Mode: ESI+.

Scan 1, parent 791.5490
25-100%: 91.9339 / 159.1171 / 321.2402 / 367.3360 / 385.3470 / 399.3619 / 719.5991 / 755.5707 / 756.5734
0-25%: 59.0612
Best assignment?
By mass alone: 159.1171 C12H15+, 59.0612 C2H7N2+. tR 15.3 min.

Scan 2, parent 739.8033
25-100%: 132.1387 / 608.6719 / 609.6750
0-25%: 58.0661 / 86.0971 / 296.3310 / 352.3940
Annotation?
By mass alone: 132.1387 C7H18NO+, 86.0971 C5H12N+, 58.0661 C3H8N+. tR 15.6 min.

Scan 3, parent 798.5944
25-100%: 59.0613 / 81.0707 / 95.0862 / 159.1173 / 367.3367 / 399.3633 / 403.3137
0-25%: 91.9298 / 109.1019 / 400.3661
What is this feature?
By mass alone: 159.1173 C12H15+, 109.1019 C8H13+, 95.0862 C7H11+, 81.0707 C6H9+, 59.0613 C2H7N2+. tR 15.9 min.

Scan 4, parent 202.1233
25-100%: 174.0918 [C11H12NO+] / 202.1231 [precursor]
0-25%: 175.0953
Which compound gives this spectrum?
Tentatively 6-ethoxy-2,4-dimethylquinoline, CCOc1ccc2nc(C)cc(C)c2c1 (C13H15NO, [M+H]+). tR 14.7 min.
Possible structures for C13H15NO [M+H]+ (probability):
  6-ethoxy-2,4-dimethylquinoline, CCOc1ccc2nc(C)cc(C)c2c1 (67%)
  something else (33%)

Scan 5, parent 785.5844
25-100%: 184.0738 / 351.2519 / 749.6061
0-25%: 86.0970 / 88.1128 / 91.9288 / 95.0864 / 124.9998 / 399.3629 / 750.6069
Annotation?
By mass alone: 95.0864 C7H11+, 86.0970 C5H12N+. tR 14.8 min.

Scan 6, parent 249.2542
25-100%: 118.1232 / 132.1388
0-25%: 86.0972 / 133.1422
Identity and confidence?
By mass alone: 132.1388 C7H18NO+, 118.1232 C6H16NO+. tR 15.1 min.

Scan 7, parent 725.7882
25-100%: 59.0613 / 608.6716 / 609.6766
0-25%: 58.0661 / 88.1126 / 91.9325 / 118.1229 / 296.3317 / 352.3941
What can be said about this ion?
By mass alone: 118.1229 C6H16NO+, 88.1126 C5H14N+, 59.0613 C2H7N2+, 58.0661 C3H8N+. tR 15.4 min.

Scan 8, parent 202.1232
25-100%: 174.0917 [C11H12NO+] / 202.1231 [precursor]
0-25%: 175.0951
Annotation?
Tentatively 6-ethoxy-2,4-dimethylquinoline, CCOc1ccc2nc(C)cc(C)c2c1 (C13H15NO, [M+H]+). Class: Quinolines and derivatives. tR 15.5 min.
Possible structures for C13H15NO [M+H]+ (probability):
  6-ethoxy-2,4-dimethylquinoline, CCOc1ccc2nc(C)cc(C)c2c1 (67%)
  something else (33%)

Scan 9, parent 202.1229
25-100%: 174.0916 [C11H12NO+] / 202.1230 [precursor]
0-25%: 175.0949
Best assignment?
Tentatively 6-ethoxy-2,4-dimethylquinoline, CCOc1ccc2nc(C)cc(C)c2c1 (C13H15NO, [M+H]+). tR 15.9 min.
Possible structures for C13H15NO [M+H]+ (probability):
  6-ethoxy-2,4-dimethylquinoline, CCOc1ccc2nc(C)cc(C)c2c1 (67%)
  something else (33%)

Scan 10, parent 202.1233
25-100%: 174.0918 [C11H12NO+] / 202.1231 [precursor]
0-25%: 173.0838 / 175.0955
What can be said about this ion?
Tentatively 6-ethoxy-2,4-dimethylquinoline, CCOc1ccc2nc(C)cc(C)c2c1 (C13H15NO, [M+H]+). tR 15.2 min.
Possible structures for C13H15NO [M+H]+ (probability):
  6-ethoxy-2,4-dimethylquinoline, CCOc1ccc2nc(C)cc(C)c2c1 (67%)
  something else (33%)

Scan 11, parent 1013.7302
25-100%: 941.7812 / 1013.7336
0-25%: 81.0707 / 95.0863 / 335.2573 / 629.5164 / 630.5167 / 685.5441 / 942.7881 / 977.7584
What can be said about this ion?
Mass differences fit HCl to 977.7584. By mass alone: 95.0863 C7H11+, 81.0707 C6H9+. tR 15.4 min.

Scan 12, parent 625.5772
25-100%: 57.0708 [C4H9+] / 71.0865 [C5H11+] / 85.1020 [C6H13+] / 311.2953 [C20H39O2+] / 340.3583 / 341.3051 [C21H41O3+] / 341.3613 / 607.5671 [C39H75O4+] / 608.5715
0-25%: 95.0865 [C7H11+]
What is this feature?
Best ion formula, uncertain: C39H77O5+. tR 15.0 min.

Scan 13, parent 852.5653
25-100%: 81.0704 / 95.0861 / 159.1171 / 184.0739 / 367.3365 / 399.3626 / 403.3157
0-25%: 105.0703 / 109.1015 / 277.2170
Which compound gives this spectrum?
By mass alone: 159.1171 C12H15+, 109.1015 C8H13+, 105.0703 C8H9+, 95.0861 C7H11+, 81.0704 C6H9+. tR 14.7 min.

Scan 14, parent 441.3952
25-100%: 57.0708 [C4H9+] / 59.0613 / 71.0864 [C5H11+] / 85.1018 [C6H13+] / 101.0605 [C5H9O2+] / 111.0445 [C6H7O2+] / 129.0550 [C6H9O3+] / 147.0656 [C6H11O4+]
0-25%: 88.1126 / 91.9295
Identity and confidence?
Likely formula C27H52O4 ([M+H]+, ion C27H53O4+). tR 15.1 min.
Possible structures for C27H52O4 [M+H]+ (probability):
  CCCCCCCCCCCCCOC(=O)CCCCC(=O)OCCCCCCCC (in silico) (14%)
  something else (86%)

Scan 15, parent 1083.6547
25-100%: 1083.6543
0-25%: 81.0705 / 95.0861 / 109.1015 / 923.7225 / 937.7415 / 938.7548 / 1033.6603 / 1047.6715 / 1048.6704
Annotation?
By mass alone: 109.1015 C8H13+, 95.0861 C7H11+, 81.0705 C6H9+. tR 15.1 min.

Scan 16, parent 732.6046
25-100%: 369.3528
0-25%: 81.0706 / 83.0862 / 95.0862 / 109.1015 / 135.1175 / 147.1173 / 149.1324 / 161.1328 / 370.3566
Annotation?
By mass alone: 161.1328 C12H17+, 147.1173 C11H15+, 135.1175 C10H15+, 109.1015 C8H13+, 95.0862 C7H11+, 81.0706 C6H9+. tR 15.9 min.

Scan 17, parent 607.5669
25-100%: 57.0708 [C4H9+] / 67.0551 [C5H7+] / 71.0864 [C5H11+] / 81.0706 [C6H9+] / 85.1020 [C6H13+] / 95.0862 [C7H11+] / 607.5673 [precursor]
0-25%: 69.0708 [C5H9+] / 83.0863 [C6H11+] / 109.1018 [C8H13+]
Identity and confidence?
Likely formula C39H76O5 ([M+H-H2O]+, ion C39H75O4+). Class: Glycerolipids. tR 15.0 min.

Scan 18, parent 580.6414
25-100%: 58.0661 [C3H8N+] / 580.6411 [precursor]
0-25%: 59.0613 / 90.9775 / 91.9279 / 91.9340 / 240.9698 / 296.3320 [C20H42N+] / 324.3630 [C22H46N+] / 562.6263
What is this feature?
Best ion formula, uncertain: C39H82NO+. tR 15.4 min.

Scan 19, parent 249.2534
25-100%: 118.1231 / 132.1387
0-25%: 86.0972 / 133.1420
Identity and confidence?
By mass alone: 132.1387 C7H18NO+, 118.1231 C6H16NO+. tR 15.6 min.

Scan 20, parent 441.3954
25-100%: 57.0708 [C4H9+] / 59.0613 / 71.0865 [C5H11+] / 91.9312 / 101.0606 [C5H9O2+] / 111.0445 [C6H7O2+] / 129.0551 [C6H9O3+] / 147.0658 [C6H11O4+]
0-25%: 85.1019 [C6H13+] / 88.1125
What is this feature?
Likely formula C27H52O4 ([M+H]+, ion C27H53O4+). tR 14.7 min.
Possible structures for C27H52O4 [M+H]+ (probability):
  CCCCCCCCCCCCCOC(=O)CCCCC(=O)OCCCCCCCC (in silico) (14%)
  something else (86%)

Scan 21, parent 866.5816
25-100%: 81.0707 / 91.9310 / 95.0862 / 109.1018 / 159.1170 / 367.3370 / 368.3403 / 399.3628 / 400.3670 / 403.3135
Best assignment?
By mass alone: 159.1170 C12H15+, 109.1018 C8H13+, 95.0862 C7H11+, 81.0707 C6H9+. tR 15.4 min.

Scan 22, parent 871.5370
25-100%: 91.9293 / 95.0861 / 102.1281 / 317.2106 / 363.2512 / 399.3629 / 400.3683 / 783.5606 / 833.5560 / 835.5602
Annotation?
Mass differences fit HCl to 835.5602. By mass alone: 102.1281 C6H16N+, 95.0861 C7H11+. tR 15.3 min.

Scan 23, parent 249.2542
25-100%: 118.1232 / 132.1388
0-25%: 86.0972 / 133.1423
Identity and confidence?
By mass alone: 132.1388 C7H18NO+, 118.1232 C6H16NO+. tR 14.7 min.

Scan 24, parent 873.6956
25-100%: 363.2513 [C20H36NaO4+] / 399.3633 / 873.6965 [precursor]
0-25%: 67.0550 [C5H7+] / 81.0707 [C6H9+] / 95.0861 [C7H11+] / 364.2535 / 835.5513 / 836.5654 / 837.5510
What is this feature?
Best ion formula, uncertain: C55H94NaO6+. tR 15.6 min.

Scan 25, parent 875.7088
25-100%: 875.7113 [precursor]
0-25%: 67.0552 [C5H7+] / 79.0552 [C6H7+] / 81.0707 [C6H9+] / 88.1128 / 93.0707 [C7H9+] / 95.0864 [C7H11+] / 109.1016 [C8H13+] / 121.1014 [C9H13+] / 597.4904
Best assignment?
Best ion formula, uncertain: C55H96NaO6+. tR 16.0 min.

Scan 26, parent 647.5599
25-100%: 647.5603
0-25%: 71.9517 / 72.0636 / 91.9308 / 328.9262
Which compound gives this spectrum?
Composition C39H76NaO5+; not identified further. Another ion of the same compound would help confirm this. tR 15.4 min.

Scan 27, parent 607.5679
25-100%: 57.0709 [C4H9+] / 71.0863 [C5H11+] / 85.1020 [C6H13+] / 95.0862 [C7H11+] / 607.5666 [precursor]
0-25%: 59.0612 / 67.0550 [C5H7+] / 81.0704 [C6H9+] / 91.9289 / 109.1016 [C8H13+]
Identity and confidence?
Likely formula C39H76O5 ([M+H-H2O]+, ion C39H75O4+). tR 15.1 min.

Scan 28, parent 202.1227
25-100%: 174.0917 [C11H12NO+] / 202.1231 [precursor]
0-25%: 175.0952
Which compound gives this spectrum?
Tentatively 6-ethoxy-2,4-dimethylquinoline, CCOc1ccc2nc(C)cc(C)c2c1 (C13H15NO, [M+H]+). Class: Quinolines and derivatives. tR 15.0 min.
Possible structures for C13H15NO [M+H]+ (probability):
  6-ethoxy-2,4-dimethylquinoline, CCOc1ccc2nc(C)cc(C)c2c1 (67%)
  something else (33%)

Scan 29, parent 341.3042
25-100%: 57.0708 [C4H9+] / 301.1417 / 341.3057 [precursor]
0-25%: 57.0344 [C3H5O+] / 71.0864 [C5H11+] / 81.0707 [C6H9+] / 83.0861 [C6H11+] / 85.1019 [C6H13+] / 91.9312 / 95.0862 [C7H11+]
Identity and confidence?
Best ion formula, uncertain: C21H41O3+. May be an in-source fragment. tR 15.0 min.

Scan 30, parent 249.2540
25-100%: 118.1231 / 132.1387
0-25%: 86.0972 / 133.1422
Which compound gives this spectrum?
By mass alone: 132.1387 C7H18NO+, 118.1231 C6H16NO+. tR 14.9 min.

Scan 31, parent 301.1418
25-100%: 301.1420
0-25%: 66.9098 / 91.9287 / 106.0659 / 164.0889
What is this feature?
Best ion formula, uncertain: C16H22NaO4+. A better scan would help confirm this. tR 15.2 min.

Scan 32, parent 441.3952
25-100%: 57.0709 [C4H9+] / 59.0613 / 71.0864 [C5H11+] / 85.1019 [C6H13+] / 91.9276 / 91.9341 / 101.0605 [C5H9O2+] / 111.0448 [C6H7O2+] / 129.0553 [C6H9O3+] / 147.0655 [C6H11O4+]
What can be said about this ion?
Likely formula C27H52O4 ([M+H]+, ion C27H53O4+). tR 15.4 min.
Possible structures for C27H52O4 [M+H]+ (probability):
  CCCCCCCCCCCCCOC(=O)CCCCC(=O)OCCCCCCCC (in silico) (14%)
  something else (86%)

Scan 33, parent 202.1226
25-100%: 174.0917 [C11H12NO+] / 202.1230 [precursor]
0-25%: 175.0950
Which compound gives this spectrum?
Tentatively 6-ethoxy-2,4-dimethylquinoline, CCOc1ccc2nc(C)cc(C)c2c1 (C13H15NO, [M+H]+). tR 15.6 min.
Possible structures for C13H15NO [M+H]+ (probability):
  6-ethoxy-2,4-dimethylquinoline, CCOc1ccc2nc(C)cc(C)c2c1 (66%)
  something else (34%)

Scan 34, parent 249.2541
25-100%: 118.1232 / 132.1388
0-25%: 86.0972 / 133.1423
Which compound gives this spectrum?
By mass alone: 132.1388 C7H18NO+, 118.1232 C6H16NO+. tR 15.5 min.

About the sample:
Organism: Homo sapiens
Instrument: Q-Exactive
Preparation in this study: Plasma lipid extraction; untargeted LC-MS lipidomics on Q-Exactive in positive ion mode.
Method: positive mode LC-MS, Q-Exactive
Clinical group: normal control
Material: plasma
Data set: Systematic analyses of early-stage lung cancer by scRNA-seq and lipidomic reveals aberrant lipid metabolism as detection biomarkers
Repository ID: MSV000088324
